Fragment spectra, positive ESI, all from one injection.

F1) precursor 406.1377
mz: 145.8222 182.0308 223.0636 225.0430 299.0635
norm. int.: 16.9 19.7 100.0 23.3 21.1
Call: Likely siloxane background ion. This scan alone may not settle the call. Confidence 0.93. tR 1.2 min.

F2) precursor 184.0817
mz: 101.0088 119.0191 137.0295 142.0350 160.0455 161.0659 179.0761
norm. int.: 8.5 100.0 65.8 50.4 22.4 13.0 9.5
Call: Reads as magnesium adduct ion (MgC7H14NO3+). Confidence 0.67. tR 1.2 min.

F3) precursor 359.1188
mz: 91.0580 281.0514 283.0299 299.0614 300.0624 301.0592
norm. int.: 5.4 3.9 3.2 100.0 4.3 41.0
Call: Likely siloxane background ion. Confidence 0.95. tR 1.2 min.

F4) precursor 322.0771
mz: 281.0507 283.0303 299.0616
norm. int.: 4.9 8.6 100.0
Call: Likely siloxane background ion. Confidence 0.95. tR 1.2 min.

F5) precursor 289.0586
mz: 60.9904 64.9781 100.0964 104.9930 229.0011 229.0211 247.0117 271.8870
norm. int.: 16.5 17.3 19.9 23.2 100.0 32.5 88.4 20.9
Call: Best ion formula, uncertain: C11H14ClN2O5+. This scan alone may not settle the call. Confidence 0.79. tR 1.2 min.
Assigned peaks: 64.9781 = CH2ClO+; 229.0011 = C8H6ClN2O4+; 247.0117 = C8H8ClN2O5+

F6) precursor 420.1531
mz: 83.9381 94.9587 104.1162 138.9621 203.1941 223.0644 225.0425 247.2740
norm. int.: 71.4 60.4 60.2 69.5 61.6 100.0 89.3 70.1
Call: Likely siloxane background ion. This scan alone may not settle the call. Confidence 0.93. tR 1.2 min.

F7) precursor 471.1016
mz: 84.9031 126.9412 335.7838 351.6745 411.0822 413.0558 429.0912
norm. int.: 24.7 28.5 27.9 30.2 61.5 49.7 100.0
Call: Likely siloxane background ion. Confidence 0.95. tR 1.2 min.

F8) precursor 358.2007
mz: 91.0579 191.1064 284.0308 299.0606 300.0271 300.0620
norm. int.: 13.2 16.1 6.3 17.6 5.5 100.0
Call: Best ion formula, uncertain: C21H28NO4+. Some main peaks are unassigned, so the spectrum may be mixed. tR 1.3 min.

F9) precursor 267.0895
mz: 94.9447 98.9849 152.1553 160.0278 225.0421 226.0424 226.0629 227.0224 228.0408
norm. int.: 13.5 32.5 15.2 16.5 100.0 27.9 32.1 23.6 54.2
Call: Likely siloxane background ion. Confidence 0.95. tR 1.3 min.

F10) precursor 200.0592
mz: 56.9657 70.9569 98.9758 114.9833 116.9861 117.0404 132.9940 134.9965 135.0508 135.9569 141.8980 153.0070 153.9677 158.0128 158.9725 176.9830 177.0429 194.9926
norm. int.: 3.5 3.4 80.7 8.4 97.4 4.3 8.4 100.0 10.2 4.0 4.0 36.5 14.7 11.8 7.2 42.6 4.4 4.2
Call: Reads as calcium adduct ion (CaC8H13N2Na+). Confidence 0.68. tR 1.3 min.

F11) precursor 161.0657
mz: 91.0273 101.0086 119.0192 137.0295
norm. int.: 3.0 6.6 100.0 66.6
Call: Reads as magnesium adduct ion (MgC5H13O4+). Confidence 0.81. tR 1.3 min.

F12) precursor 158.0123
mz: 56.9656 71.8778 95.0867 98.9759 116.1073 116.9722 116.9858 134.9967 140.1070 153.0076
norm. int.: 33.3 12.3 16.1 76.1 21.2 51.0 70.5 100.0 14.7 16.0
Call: Likely inorganic or metal-containing ion. Confidence 0.80. tR 1.3 min.

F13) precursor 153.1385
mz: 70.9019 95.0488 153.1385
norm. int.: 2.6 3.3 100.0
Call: The ion is C9H17N2+. This scan alone may not settle the call. The spectrum may be mixed. tR 1.3 min.

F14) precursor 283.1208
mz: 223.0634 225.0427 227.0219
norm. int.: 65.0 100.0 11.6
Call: Likely siloxane background ion. Confidence 0.95. tR 1.3 min.

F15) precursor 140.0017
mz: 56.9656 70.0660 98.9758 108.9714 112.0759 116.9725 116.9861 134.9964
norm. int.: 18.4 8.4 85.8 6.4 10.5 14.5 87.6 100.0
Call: Likely inorganic or metal-containing ion. Confidence 0.80. tR 1.3 min.

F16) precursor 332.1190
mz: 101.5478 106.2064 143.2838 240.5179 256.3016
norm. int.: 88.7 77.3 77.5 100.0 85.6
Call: Likely siloxane background ion. This scan alone may not settle the call. Confidence 0.93. tR 1.4 min.

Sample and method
Organism or sample type: Homo sapiens
Acquired on: Thermo Scientific Q Exactive Orbitrap
Treatment: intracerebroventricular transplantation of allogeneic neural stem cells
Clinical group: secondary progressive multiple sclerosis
Time: run-in start (before transplantation)
Method: lipidomics positive mode
Material: cerebrospinal fluid
Sample: time group: START
Study: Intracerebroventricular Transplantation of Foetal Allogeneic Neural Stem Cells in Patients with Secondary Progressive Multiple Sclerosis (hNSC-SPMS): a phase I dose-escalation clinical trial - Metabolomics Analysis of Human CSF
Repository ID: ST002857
